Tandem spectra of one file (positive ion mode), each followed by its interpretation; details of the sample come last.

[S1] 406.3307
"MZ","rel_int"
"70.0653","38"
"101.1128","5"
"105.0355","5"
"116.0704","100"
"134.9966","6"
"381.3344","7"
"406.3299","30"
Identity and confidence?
C25H44NO3+; most likely C25H43NO3 as [M+H]+. No structure assigned. It comes off at 500 s.
Peak formulas, by exact mass: m/z 406.3299 C25H44NO3+ precursor; m/z 116.0704 C5H10NO2+; m/z 70.0653 C4H8N+

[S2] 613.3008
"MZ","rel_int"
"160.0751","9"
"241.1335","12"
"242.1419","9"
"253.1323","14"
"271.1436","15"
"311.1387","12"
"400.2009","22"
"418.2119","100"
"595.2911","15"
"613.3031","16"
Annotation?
C35H41N4O6+; most likely C35H40N4O6 as [M+H]+. No structure assigned. Class: Tetrapyrroles and derivatives. It comes off at 380 s.
Peak formulas, by exact mass: m/z 613.3031 C35H41N4O6+ precursor; m/z 595.2911 C35H39N4O5+ (loss of H2O); m/z 418.2119 C25H28N3O3+ (loss of C10H13NO3); m/z 400.2009 C25H26N3O2+; m/z 311.1387 C18H19N2O3+; m/z 271.1436 C16H19N2O2+; m/z 253.1323 C16H17N2O+; m/z 241.1335 C15H17N2O+; m/z 160.0751 C10H10NO+

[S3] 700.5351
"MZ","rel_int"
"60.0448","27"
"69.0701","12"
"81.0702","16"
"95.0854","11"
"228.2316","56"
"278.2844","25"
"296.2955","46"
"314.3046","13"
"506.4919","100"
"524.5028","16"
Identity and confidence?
Tentative composition C39H74NO9+. It comes off at 553 s.
Peak formulas, by exact mass: m/z 524.5028 C33H66NO3+ (loss of C6H8O6); m/z 506.4919 C33H64NO2+ (loss of C6H10O7); m/z 314.3046 C19H40NO2+; m/z 278.2844 C19H36N+; m/z 228.2316 C14H30NO+; m/z 95.0854 C7H11+; m/z 81.0702 C6H9+; m/z 69.0701 C5H9+

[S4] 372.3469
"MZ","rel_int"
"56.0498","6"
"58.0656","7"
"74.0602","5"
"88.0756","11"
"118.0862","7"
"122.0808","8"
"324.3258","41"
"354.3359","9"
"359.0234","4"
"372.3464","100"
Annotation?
Tentatively N,N-bis(2-hydroxyethyl)octadec-9-en-1-amine oxide, CCCCCCCCC=CCCCCCCCC[N+]([O-])(CCO)CCO or a related isomer (C22H45NO3, [M+H]+). It comes off at 402 s.
Peak formulas, by exact mass: m/z 372.3464 C22H46NO3+ precursor; m/z 354.3359 C22H44NO2+ (loss of H2O); m/z 324.3258 C21H42NO+ (loss of CH4O2); m/z 122.0808 C4H12NO3+; m/z 118.0862 C5H12NO2+; m/z 88.0756 C4H10NO+; m/z 74.0602 C3H8NO+; m/z 58.0656 C3H8N+; m/z 56.0498 C3H6N+
Possible structures for C22H45NO3 [M+H]+ (probability): 61% N,N-bis(2-hydroxyethyl)octadec-9-en-1-amine oxide, CCCCCCCCC=CCCCCCCCC[N+]([O-])(CCO)CCO; 39% other

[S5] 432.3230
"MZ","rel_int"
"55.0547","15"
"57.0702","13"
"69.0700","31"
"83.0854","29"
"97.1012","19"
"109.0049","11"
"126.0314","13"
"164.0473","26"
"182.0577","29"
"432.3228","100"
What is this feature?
Fragments with one fitting formula: 97.1012 C7H13+, 83.0854 C6H11+, 69.0700 C5H9+, 57.0702 C4H9+. Candidate ion formulas, none certain: C23H47NO4P+ 0.26. It comes off at 388 s.

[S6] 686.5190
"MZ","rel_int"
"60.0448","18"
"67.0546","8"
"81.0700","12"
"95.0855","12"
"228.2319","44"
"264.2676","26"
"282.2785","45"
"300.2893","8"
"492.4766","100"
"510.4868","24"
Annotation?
Tentative composition C38H72NO9+. It comes off at 534 s.
Peak formulas, by exact mass: m/z 510.4868 C32H64NO3+ (loss of C6H8O6); m/z 492.4766 C32H62NO2+ (loss of C6H10O7); m/z 300.2893 C18H38NO2+; m/z 282.2785 C18H36NO+; m/z 264.2676 C18H34N+; m/z 228.2319 C14H30NO+; m/z 95.0855 C7H11+; m/z 81.0700 C6H9+; m/z 67.0546 C5H7+

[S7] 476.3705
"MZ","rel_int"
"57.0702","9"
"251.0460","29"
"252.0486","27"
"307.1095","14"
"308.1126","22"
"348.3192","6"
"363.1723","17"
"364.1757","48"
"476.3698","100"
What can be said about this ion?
Ion formula C27H51NNaO4+; adduct and structure open. Another ion of the same compound would help confirm this. It comes off at 459 s.

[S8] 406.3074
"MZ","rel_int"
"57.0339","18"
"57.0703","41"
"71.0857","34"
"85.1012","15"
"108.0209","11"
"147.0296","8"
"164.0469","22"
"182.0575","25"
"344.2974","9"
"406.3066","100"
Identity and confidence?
Tentative composition C26H41NNaO+. Another ion of the same compound would help confirm this. It comes off at 381 s.
Peak formulas, by exact mass: m/z 406.3066 C26H41NNaO+ precursor; m/z 182.0575 C10H9NNaO+; m/z 164.0469 C10H7NNa+; m/z 85.1012 C6H13+; m/z 71.0857 C5H11+; m/z 57.0703 C4H9+; m/z 57.0339 C3H5O+

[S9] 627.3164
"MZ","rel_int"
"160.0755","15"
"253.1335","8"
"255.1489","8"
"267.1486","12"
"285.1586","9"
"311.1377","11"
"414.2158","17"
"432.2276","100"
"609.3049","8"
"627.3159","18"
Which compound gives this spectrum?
Tentative composition C36H43N4O6+. It comes off at 396 s.
Peak formulas, by exact mass: m/z 627.3159 C36H43N4O6+ precursor; m/z 609.3049 C36H41N4O5+ (loss of H2O); m/z 432.2276 C26H30N3O3+ (loss of C10H13NO3); m/z 311.1377 C18H19N2O3+; m/z 285.1586 C17H21N2O2+; m/z 267.1486 C17H19N2O+; m/z 255.1489 C16H19N2O+; m/z 253.1335 C16H17N2O+; m/z 160.0755 C10H10NO+

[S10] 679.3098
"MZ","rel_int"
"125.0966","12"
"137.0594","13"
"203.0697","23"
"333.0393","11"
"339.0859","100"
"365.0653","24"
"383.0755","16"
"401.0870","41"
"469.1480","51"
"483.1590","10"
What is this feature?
Candidate ion formulas, none certain: C38H47O11+ 0.59. The first would be C38H46O11 as [M+H]+. Assuming C38H47O11+: assigned ions: 469.1480 C25H25O9+, 401.0870 C20H17O9+, 383.0755 C20H15O8+, 365.0653 C20H13O7+, 339.0859 C19H15O6+, 203.0697 C12H11O3+, 137.0594 C8H9O2+, 125.0966 C8H13O+. It comes off at 394 s.

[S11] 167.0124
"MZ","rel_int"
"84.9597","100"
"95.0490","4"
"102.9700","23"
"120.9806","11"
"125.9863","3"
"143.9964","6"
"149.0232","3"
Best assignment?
Likely calcium adduct ion: CaC5H7N2O2+. It comes off at 359 s.

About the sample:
Source given for the study: environmental samples
MS platform: Q Exactive
Method: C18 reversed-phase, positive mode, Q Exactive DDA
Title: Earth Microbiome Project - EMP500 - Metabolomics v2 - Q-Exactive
